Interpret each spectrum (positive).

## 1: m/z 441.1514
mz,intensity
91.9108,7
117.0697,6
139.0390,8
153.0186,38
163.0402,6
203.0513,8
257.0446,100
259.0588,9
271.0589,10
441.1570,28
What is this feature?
Best ion formula, uncertain: C22H26NaO8+. Eluted at 164 s.
Fragment ions: 117.0697 C9H9+; 139.0390 C7H7O3+; 153.0186 C7H5O4+; 257.0446 C14H9O5+; 441.1570 C22H26NaO8+ (precursor)

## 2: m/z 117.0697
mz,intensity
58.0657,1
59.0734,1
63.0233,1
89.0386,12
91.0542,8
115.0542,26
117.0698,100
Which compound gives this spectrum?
The ion is C9H9+. Eluted at 173 s.

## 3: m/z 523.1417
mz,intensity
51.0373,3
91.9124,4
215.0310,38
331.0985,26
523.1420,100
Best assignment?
Likely COc1cc2ccc(=O)oc2cc1OC1OC(COC2OC(C)C(O)C(O)C2O)C(O)C(O)C1O or a close isomer (C22H28O13, [M+Na]+). Class: Coumarins and derivatives. Eluted at 136 s.
Structure candidates for C22H28O13 [M+Na]+, most likely first: COc1cc2ccc(=O)oc2cc1OC1OC(COC2OC(C)C(O)C(O)C2O)C(O)C(O)C1O: 49%; COc1cc(OC2OC(COC3OC(C)C(O)C(O)C3O)C(O)C(O)C2O)c2oc(=O)ccc2c1: 15%; COc1cc2ccc(=O)oc2cc1OC1OC(CO)C(O)C(O)C1OC1OC(C)C(O)C(O)C1O: 7%; something else: 29%
Fragment ions: 215.0310 C10H8NaO4+; 523.1420 C22H28NaO13+ (precursor)

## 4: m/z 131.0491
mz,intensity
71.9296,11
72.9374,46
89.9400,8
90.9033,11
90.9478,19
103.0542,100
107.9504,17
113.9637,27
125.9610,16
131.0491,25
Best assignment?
The ion is C9H7O+. Some main peaks are unassigned, so the spectrum may be mixed. Eluted at 93 s.

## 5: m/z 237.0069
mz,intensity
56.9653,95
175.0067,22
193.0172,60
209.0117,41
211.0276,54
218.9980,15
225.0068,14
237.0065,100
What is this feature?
Mass differences fit CO to 209.0117, CO2 to 193.0172. No formula scored well. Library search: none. Eluted at 123 s.

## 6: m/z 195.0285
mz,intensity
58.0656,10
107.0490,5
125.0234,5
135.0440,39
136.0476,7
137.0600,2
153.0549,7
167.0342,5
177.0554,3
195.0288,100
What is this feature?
Likely formula C9H6O5 ([M+H]+, ion C9H7O5+). Eluted at 165 s.
Fragment ions: 107.0490 C7H7O+ (C2O4 lost); 125.0234 C6H5O3+ (C3H2O2 lost); 167.0342 C8H7O4+ (CO lost); 195.0288 C9H7O5+ (precursor)

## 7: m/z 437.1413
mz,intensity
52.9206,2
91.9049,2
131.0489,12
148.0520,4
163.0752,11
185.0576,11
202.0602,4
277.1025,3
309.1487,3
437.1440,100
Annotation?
Best ion formula, uncertain: C19H26NaO10+. Eluted at 141 s.
Fragment ions: 131.0489 C9H7O+; 148.0520 C9H8O2+•; 163.0752 C10H11O2+; 185.0576 C10H10NaO2+; 202.0602 C10H11NaO3+•; 437.1440 C19H26NaO10+ (precursor)

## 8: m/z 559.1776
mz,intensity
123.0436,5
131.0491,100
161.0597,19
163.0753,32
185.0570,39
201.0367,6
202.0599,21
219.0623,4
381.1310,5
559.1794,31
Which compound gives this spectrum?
Best ion formula, uncertain: C26H32NaO12+. Eluted at 171 s.
Fragment ions: 123.0436 C7H7O2+; 131.0491 C9H7O+; 161.0597 C10H9O2+; 163.0753 C10H11O2+; 185.0570 C10H10NaO2+; 201.0367 C6H10NaO6+; 202.0599 C10H11NaO3+•; 219.0623 C10H12NaO4+; 381.1310 C20H22NaO6+; 559.1794 C26H32NaO12+ (precursor)

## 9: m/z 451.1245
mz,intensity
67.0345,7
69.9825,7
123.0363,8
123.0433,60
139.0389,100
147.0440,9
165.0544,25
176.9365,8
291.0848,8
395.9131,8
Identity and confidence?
Best ion formula, uncertain: C21H23O11+. Eluted at 104 s.
Structure candidates for C21H22O11 [M+H]+, most likely first: OCC1OC2OC3C(c4ccc(O)c(O)c4)Oc4cc(O)cc(O)c4C3OC2C(O)C1O: 10%; something else: 90%
Fragment ions: 123.0433 C7H7O2+; 139.0389 C7H7O3+; 147.0440 C9H7O2+; 165.0544 C9H9O3+

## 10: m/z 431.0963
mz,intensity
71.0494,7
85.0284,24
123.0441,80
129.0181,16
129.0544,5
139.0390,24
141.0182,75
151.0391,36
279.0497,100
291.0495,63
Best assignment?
Best ion formula, uncertain: C21H19O10+. Eluted at 157 s.
Fragment ions: 71.0494 C4H7O+; 85.0284 C4H5O2+; 123.0441 C7H7O2+; 129.0181 C5H5O4+; 129.0544 C6H9O3+; 139.0390 C7H7O3+; 141.0182 C6H5O4+; 151.0391 C8H7O3+; 279.0497 C13H11O7+; 291.0495 C14H11O7+

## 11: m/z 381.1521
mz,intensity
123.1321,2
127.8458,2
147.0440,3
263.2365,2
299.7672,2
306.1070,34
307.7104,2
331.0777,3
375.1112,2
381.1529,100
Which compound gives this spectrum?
Formula candidates: C23H25O3S+ (score 0.09, explains 41%). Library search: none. Eluted at 127 s.

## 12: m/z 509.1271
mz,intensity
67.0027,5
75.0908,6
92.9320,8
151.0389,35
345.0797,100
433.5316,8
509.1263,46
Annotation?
Formula candidates: C21H26NaO13+ (score 0.21, explains 70%). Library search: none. Eluted at 134 s.

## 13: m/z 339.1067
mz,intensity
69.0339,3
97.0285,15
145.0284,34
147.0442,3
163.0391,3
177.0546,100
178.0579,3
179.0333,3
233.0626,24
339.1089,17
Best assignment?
Best ion formula, uncertain: C16H19O8+. Eluted at 133 s.
Fragment ions: 97.0285 C5H5O2+; 145.0284 C9H5O2+; 177.0546 C10H9O3+; 339.1089 C16H19O8+ (precursor)

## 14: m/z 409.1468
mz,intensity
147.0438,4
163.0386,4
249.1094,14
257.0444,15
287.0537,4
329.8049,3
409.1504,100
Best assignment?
No formula scored well. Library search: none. Eluted at 153 s.

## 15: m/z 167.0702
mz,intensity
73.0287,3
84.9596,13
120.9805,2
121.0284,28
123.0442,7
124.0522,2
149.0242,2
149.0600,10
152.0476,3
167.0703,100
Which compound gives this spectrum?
[M+H]+ of C9H10O3, probably 3-hydroxy-1-(4-hydroxyphenyl)propan-1-one, O=C(CCO)c1ccc(O)cc1. Eluted at 93 s.
Structure candidates for C9H10O3 [M+H]+, most likely first: 3-hydroxy-1-(4-hydroxyphenyl)propan-1-one, O=C(CCO)c1ccc(O)cc1: 78%; 1-(furan-2-yl)-5-hydroxypent-1-en-3-one, O=C(C=Cc1ccco1)CCO: 7%; something else: 15%
Fragment ions: 73.0287 C3H5O2+ (C6H6O lost); 121.0284 C7H5O2+ (C2H6O lost); 123.0442 C7H7O2+ (C2H4O lost); 149.0600 C9H9O2+ (H2O lost); 167.0703 C9H11O3+ (precursor)

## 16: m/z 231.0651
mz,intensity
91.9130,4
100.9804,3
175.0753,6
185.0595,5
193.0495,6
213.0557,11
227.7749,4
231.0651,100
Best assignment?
The ion is C13H11O4+. Eluted at 167 s.

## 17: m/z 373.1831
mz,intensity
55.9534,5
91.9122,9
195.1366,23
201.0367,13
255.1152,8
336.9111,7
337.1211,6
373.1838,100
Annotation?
Best ion formula, uncertain: C16H30NaO8+. Eluted at 108 s.

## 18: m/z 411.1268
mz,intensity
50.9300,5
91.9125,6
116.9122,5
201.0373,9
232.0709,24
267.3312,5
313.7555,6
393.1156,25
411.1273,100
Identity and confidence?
Mass differences fit H2O to 393.1156. Formula candidates: C17H24NaO10+ (score 0.24, explains 53%). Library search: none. Eluted at 130 s.

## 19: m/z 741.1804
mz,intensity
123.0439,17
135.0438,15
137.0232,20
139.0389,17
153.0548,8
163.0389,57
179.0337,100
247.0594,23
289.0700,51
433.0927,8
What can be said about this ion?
[M+H]+ of C39H32O15, probably cinchonain IIa, O=C1CC(c2ccc(O)c(O)c2)c2c(cc(O)c3c2OC(c2ccc(O)c(O)c2)C(O)C3c2c(O)cc(O)c3c2OC(c2ccc(O)c(O)c2)C(O)C3)O1. Eluted at 161 s.
Structure candidates for C39H32O15 [M+H]+, most likely first: cinchonain IIa, O=C1CC(c2ccc(O)c(O)c2)c2c(cc(O)c3c2OC(c2ccc(O)c(O)c2)C(O)C3c2c(O)cc(O)c3c2OC(c2ccc(O)c(O)c2)C(O)C3)O1: 73%; something else: 27%
Fragment ions: 123.0439 C7H7O2+; 135.0438 C8H7O2+; 137.0232 C7H5O3+; 139.0389 C7H7O3+; 153.0548 C8H9O3+; 163.0389 C9H7O3+; 179.0337 C9H7O4+; 247.0594 C13H11O5+; 289.0700 C15H13O6+ (*c1c(O)cc(O)c2c1OC(c1ccc(O)c(O)c1)C(O)C2); 433.0927 C24H17O8+

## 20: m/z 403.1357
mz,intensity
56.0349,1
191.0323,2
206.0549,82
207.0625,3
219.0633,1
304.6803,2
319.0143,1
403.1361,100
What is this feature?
Tentatively COc1cc(C(O)C(CO)Oc2c(OC)cc(CO)cc2OC)ccc1O (C19H24O8, [M+Na]+). Eluted at 171 s.
Structure candidates for C19H24O8 [M+Na]+, most likely first: COc1cc(C(O)C(CO)Oc2c(OC)cc(CO)cc2OC)ccc1O: 57%; something else: 43%
Fragment ions: 206.0549 C9H11NaO4+•; 403.1361 C19H24NaO8+ (precursor)

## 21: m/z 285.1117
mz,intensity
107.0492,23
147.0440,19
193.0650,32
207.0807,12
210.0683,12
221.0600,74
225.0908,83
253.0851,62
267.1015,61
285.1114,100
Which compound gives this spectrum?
Tentatively guaiacyl chalcone, COc1cc(C=CC(O)c2ccc(O)c(OC)c2)ccc1O (C17H18O5, [M+H-H2O]+). Eluted at 145 s.
Structure candidates for C17H18O5 [M+H-H2O]+, most likely first: guaiacyl chalcone, COc1cc(C=CC(O)c2ccc(O)c(OC)c2)ccc1O: 63%; something else: 37%
Fragment ions: 107.0492 C7H7O+; 147.0440 C9H7O2+; 193.0650 C14H9O+ (C3H8O3 lost); 207.0807 C15H11O+ (C2H6O3 lost); 210.0683 C14H10O2+•; 221.0600 C15H9O2+ (C2H8O2 lost); 225.0908 C15H13O2+ (C2H4O2 lost); 253.0851 C16H13O3+ (CH4O lost); 267.1015 C17H15O3+ (H2O lost); 285.1114 C17H17O4+ (precursor)

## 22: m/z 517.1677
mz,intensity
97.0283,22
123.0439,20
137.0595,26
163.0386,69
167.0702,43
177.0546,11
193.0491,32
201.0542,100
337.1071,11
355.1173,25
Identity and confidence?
Best ion formula, uncertain: C24H30NaO11+. Eluted at 155 s.
Fragment ions: 97.0283 C5H5O2+; 123.0439 C7H7O2+; 137.0595 C8H9O2+; 163.0386 C9H7O3+; 167.0702 C9H11O3+; 177.0546 C10H9O3+; 193.0491 C10H9O4+; 201.0542 C12H9O3+; 355.1173 C20H19O6+

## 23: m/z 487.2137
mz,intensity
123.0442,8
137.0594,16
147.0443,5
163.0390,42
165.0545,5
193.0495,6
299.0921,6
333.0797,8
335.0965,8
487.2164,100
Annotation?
Best ion formula, uncertain: C21H36NaO11+. The call may need more than this one scan. Eluted at 154 s.
Fragment ions: 123.0442 C7H7O2+; 137.0594 C8H9O2+; 147.0443 C9H7O2+; 163.0390 C9H7O3+; 165.0545 C9H9O3+; 193.0495 C10H9O4+; 333.0797 C11H18NaO10+; 335.0965 C13H19O10+; 487.2164 C21H36NaO11+ (precursor)

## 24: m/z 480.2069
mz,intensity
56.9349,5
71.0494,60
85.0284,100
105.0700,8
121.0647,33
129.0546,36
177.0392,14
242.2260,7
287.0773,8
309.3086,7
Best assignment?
[M+NH4]+ of C20H30O12; a weak lead is Forsythoside E, CC1OC(OCC2OC(OCCc3ccc(O)c(O)c3)C(O)C(O)C2O)C(O)C(O)C1O or something close to it. Eluted at 156 s.
Fragment ions: 71.0494 C4H7O+; 85.0284 C4H5O2+; 105.0700 C8H9+; 121.0647 C8H9O+; 129.0546 C6H9O3+; 177.0392 C6H9O6+

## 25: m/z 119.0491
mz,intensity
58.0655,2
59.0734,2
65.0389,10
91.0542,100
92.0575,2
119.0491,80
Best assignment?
The ion is C8H7O+. Eluted at 157 s.
Structure candidates, most likely first: Phenylacetic acid, O=C(O)Cc1ccccc1 as [M+H-H2O]+: 30%; 4-ethenylidenecyclohexa-2,5-dien-1-one, C=C=C1C=CC(=O)C=C1 as [M+H]+: 4%; something else: 66%
Fragment ions: 65.0389 C5H5+ (C3H2O lost); 91.0542 C7H7+ (CO lost); 119.0491 C8H7O+ (precursor)

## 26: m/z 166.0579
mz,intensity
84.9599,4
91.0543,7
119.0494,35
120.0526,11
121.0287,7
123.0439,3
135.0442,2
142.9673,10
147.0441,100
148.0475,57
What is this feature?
Mass differences fit H2O to 148.0475. Small ions: 91.0543 C7H7+. No formula scored well. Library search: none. Eluted at 121 s.

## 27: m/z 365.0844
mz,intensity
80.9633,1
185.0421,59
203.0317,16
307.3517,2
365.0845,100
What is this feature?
Likely formula C15H18O9 ([M+Na]+, ion C15H18NaO9+). Eluted at 77 s.
Structure candidates for C15H18O9 [M+Na]+, most likely first: Caffeic acid 3-glucoside, O=C(O)C=Cc1ccc(O)c(OC2OC(CO)C(O)C(O)C2O)c1: 28%; O=C(O)C(=Cc1ccc(O)cc1)OC1OC(CO)C(O)C(O)C1O: 8%; something else: 64%
Fragment ions: 185.0421 C6H10NaO5+; 203.0317 C9H8NaO4+; 365.0845 C15H18NaO9+ (precursor)

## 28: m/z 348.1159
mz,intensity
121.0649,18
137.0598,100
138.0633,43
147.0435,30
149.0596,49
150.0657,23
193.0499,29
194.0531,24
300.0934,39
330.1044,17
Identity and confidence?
Small ions: 137.0598 C8H9O2+, 121.0649 C8H9O+. Formula candidates: C11H23KN3O7+ (score 0.10, explains 79%). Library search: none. Eluted at 156 s.

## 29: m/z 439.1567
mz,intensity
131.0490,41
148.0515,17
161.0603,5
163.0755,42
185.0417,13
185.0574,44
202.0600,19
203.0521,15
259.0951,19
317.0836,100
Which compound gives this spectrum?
Formula candidates: C19H28NaO10+ (score 0.36, explains 89%). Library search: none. Eluted at 133 s.

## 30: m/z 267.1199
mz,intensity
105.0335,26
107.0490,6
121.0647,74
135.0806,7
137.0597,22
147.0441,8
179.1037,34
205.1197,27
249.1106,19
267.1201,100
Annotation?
Mass differences fit H2O to 249.1106. Formula candidates: C12H20NaO5+ (score 0.59, explains 73%). If right, neutral C12H20O5, [M+Na]+. If C12H20NaO5+: fragments: 249.1106 C12H18NaO4+, 205.1197 C11H18NaO2+, 179.1037 C9H16NaO2+, 147.0441 C9H7O2+, 137.0597 C8H9O2+, 135.0806 C9H11O+, 121.0647 C8H9O+, 107.0490 C7H7O+, 105.0335 C7H5O+. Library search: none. Eluted at 162 s.

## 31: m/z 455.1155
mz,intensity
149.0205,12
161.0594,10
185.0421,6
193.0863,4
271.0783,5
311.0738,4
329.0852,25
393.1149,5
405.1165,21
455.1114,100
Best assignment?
Formula candidates: C18H24NaO12+ (score 0.82, explains 93%). If right, neutral C18H24O12, [M+Na]+. If C18H24NaO12+: fragment formulas: 393.1149 C17H22NaO9+, 329.0852 C12H18NaO9+, 311.0738 C12H16NaO8+, 271.0783 C10H16NaO7+, 193.0863 C11H13O3+, 185.0421 C6H10NaO5+, 161.0594 C10H9O2+, 149.0205 C6H6NaO3+. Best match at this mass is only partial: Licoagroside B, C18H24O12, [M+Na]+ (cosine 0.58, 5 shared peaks). Eluted at 137 s.

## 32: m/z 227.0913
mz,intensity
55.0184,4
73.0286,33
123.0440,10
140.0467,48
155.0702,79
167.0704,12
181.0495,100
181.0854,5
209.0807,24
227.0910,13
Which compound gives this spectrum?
[M+H]+ of C11H14O5, probably COc1cc(C(=O)CCO)cc(OC)c1O. Eluted at 142 s.
Structure candidates for C11H14O5 [M+H]+, most likely first: COc1cc(C(=O)CCO)cc(OC)c1O: 73%; something else: 27%
Fragment ions: 55.0184 C3H3O+; 73.0286 C3H5O2+; 123.0440 C7H7O2+; 140.0467 C7H8O3+•; 155.0702 C8H11O3+ (*c1cc(OC)c(O)c(OC)c1); 167.0704 C9H11O3+ (C2H4O2 lost); 181.0495 C9H9O4+ (C2H6O lost); 181.0854 C10H13O3+ (CH2O2 lost); 209.0807 C11H13O4+ (H2O lost); 227.0910 C11H15O5+ (precursor)

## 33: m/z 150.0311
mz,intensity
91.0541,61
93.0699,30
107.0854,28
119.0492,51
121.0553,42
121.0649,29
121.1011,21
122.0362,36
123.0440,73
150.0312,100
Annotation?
Mass differences fit CO to 122.0362. No formula scored well. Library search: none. Eluted at 169 s.

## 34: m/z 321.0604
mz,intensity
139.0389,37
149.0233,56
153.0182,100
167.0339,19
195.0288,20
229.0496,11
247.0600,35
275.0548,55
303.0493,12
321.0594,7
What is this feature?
Tentatively Dihydromyricetin, O=C1c2c(O)cc(O)cc2OC(c2cc(O)c(O)c(O)c2)C1O (C15H12O8, [M+H]+). Eluted at 142 s.
Structure candidates for C15H12O8 [M+H]+, most likely first: Dihydromyricetin, O=C1c2c(O)cc(O)cc2OC(c2cc(O)c(O)c(O)c2)C1O: 65%; O=C1C(O)c2c(O)cc(O)cc2OC1c1ccc(O)c(O)c1O: 15%; O=C1c2c(O)cc(O)cc2OC(c2cc(O)c(O)cc2O)C1O: 5%; O=C1c2c(O)cc(O)cc2OC(c2c(O)cc(O)cc2O)C1O: 5%; something else: 10%
Fragment ions: 139.0389 C7H7O3+; 149.0233 C8H5O3+; 153.0182 C7H5O4+; 167.0339 C8H7O4+; 195.0288 C9H7O5+; 229.0496 C13H9O4+ (C2H4O4 lost); 247.0600 C13H11O5+ (C2H2O3 lost); 275.0548 C14H11O6+ (CH2O2 lost); 303.0493 C15H11O7+ (H2O lost); 321.0594 C15H13O8+ (precursor)

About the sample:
Organism: Mus musculus
MS platform: Q Exactive
Strain: C57BL/6N
Social defeat: SD
Material: feces
Time: day -1
Setting: chronic disruption of rhythms
Latitude and longitude as deposited: 40.10 N, 107.25 W
Method: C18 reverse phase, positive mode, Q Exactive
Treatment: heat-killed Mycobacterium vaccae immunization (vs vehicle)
Dataset: ONR Primary - Stool
